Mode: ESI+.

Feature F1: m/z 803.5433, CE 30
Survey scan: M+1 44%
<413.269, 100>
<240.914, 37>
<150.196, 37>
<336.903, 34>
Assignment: Tentative composition C48H76NaO8+. Much of the strong signal is not assigned to this ion. RT = 24.8 min

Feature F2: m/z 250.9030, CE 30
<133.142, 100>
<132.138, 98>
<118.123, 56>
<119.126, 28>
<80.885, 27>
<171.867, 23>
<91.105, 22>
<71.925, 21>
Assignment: Not annotated. The spectrum may be mixed. RT = 23.9 min

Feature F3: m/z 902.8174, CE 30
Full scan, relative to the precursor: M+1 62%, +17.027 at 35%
<603.541, 100>
<617.548, 78> C40H73O4+
<589.517, 72> C38H69O4+
<96.643, 20>
Assignment: The ion is C57H108NO6+. Likely class: Glycerolipids. Confidence 0.98. RT = 22.3 min

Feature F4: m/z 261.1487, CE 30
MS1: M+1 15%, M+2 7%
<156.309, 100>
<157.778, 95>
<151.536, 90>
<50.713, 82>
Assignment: The ion is C16H21O3+. This ion alone may not settle the call. Much of the strong signal is not assigned to this ion. RT = 26.0 min

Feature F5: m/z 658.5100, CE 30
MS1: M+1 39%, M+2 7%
<89.060, 100> C4H9O2+
<133.085, 98> C6H13O3+
<177.112, 26> C8H17O4+
<459.276, 14>
Assignment: Likely formula C33H68O11 ([M+NH4]+, ion C33H72NO11+). Likely class: Organooxygen compounds. Confidence 0.78. RT = 26.3 min.
Possible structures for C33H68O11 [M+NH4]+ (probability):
  0.23 C13-Alcohol-10-ethoxylate, CCCCCCCCCCCCCOCCOCCOCCOCCOCCOCCOCCOCCOCCOCCO
  0.20 CCCCCCCCCCCC(C)OCCOCCOCCOCCOCCOCCOCCOCCOCCOCCO
  0.05 CC(C)CCCCCCCCCCOCCOCCOCCOCCOCCOCCOCCOCCOCCOCCO
  0.52 something else

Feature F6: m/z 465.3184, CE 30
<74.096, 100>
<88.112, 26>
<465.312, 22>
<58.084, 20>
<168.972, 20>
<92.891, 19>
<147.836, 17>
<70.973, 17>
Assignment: The ion is C25H46NaO6+. This ion alone may not settle the call. Much of the strong signal is not assigned to this ion. The spectrum may be mixed. RT = 23.2 min

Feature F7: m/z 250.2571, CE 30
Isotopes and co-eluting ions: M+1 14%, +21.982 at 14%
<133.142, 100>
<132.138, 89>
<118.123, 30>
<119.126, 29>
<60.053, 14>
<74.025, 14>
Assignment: Unknown. RT = 26.3 min

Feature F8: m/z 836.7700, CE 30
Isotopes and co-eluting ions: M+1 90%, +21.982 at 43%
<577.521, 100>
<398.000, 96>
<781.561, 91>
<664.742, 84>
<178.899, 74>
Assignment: Tentative composition C52H102NO6+. Much of the strong signal is not assigned to this ion. RT = 22.1 min

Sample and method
Organism or sample type: Caenorhabditis elegans
Instrument: Thermo Orbitrap ID-X Tribrid
Genotype: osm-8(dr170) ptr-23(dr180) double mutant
Material: whole worms (day 1 adults)
Time: day 1 adult
Method: positive mode lipidomics, C18
Medium: NGM plates with OP50, 51 mM NaCl
Run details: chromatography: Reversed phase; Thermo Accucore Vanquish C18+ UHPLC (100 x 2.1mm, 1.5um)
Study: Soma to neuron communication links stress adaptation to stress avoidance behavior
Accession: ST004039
